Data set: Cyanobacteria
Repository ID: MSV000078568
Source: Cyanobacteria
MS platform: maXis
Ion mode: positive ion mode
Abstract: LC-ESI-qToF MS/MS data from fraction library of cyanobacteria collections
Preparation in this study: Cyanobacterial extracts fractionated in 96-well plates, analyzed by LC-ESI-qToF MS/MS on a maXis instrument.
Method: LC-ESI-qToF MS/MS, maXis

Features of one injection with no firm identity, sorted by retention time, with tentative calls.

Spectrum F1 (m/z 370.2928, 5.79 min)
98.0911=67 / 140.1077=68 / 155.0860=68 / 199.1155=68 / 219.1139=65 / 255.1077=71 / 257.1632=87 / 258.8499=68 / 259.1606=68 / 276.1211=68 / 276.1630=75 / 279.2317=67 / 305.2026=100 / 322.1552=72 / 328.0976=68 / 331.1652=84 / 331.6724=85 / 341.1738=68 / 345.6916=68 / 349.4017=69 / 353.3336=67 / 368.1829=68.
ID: Neutral losses: C3H9NO2 to 279.2317. Tentative composition C21H40NO4+. A better scan would help confirm this.

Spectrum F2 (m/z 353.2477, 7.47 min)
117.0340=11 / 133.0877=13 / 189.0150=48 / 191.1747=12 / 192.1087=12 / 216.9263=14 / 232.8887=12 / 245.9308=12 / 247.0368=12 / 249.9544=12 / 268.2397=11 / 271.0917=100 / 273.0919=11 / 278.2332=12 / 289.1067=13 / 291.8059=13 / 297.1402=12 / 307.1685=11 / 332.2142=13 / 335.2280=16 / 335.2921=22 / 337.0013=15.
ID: Tentative composition C22H34NaO2+. This ion alone may not settle the call.

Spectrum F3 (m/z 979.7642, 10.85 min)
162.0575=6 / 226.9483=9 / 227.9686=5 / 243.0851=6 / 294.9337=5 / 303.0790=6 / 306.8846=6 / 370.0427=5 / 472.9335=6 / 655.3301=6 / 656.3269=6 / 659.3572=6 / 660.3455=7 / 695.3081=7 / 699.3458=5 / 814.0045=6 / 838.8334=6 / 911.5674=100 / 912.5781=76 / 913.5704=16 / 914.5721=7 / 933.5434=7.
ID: Tentative composition C63H104NaO6+. This ion alone may not settle the call. Much of the strong signal is not assigned to this ion.
